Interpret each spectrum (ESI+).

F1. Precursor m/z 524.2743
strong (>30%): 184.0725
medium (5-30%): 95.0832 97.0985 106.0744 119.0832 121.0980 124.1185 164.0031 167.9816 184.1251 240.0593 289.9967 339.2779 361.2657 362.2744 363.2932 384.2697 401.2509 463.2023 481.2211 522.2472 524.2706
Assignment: Tentative composition C25H44NNaO7P+. Likely class: Glycerophospholipids. tR 794 s.
Peak assignments: 524.2706 = precursor | 240.0593 = C5H16NNaO6P+ | 167.9816 = C4H4NNaO3P+

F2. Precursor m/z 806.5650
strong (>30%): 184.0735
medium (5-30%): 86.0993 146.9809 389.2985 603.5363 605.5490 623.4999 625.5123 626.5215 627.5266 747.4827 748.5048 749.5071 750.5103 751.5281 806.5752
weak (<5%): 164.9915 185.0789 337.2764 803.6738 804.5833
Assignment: Ion formula C46H81NO8P+; adduct and structure open. This scan alone may not settle the call. tR 797 s.

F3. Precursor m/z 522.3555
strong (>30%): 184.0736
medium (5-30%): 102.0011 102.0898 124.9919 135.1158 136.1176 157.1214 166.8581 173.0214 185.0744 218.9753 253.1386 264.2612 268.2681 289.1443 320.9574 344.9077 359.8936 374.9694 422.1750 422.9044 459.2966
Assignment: Ion formula C26H53NO7P+; adduct and structure open. This scan alone may not settle the call. tR 799 s.

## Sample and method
Organism or sample type: Homo sapiens
MS platform: maXis
Preparation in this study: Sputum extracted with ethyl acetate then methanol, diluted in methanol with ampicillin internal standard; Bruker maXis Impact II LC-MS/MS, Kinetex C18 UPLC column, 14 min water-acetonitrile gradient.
Material: sputum
Extract: ethyl acetate and methanol
Clinical group: cystic fibrosis
Method: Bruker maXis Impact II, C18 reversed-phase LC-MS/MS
Data set: Longitudinal CF Sputum Samples
Accession: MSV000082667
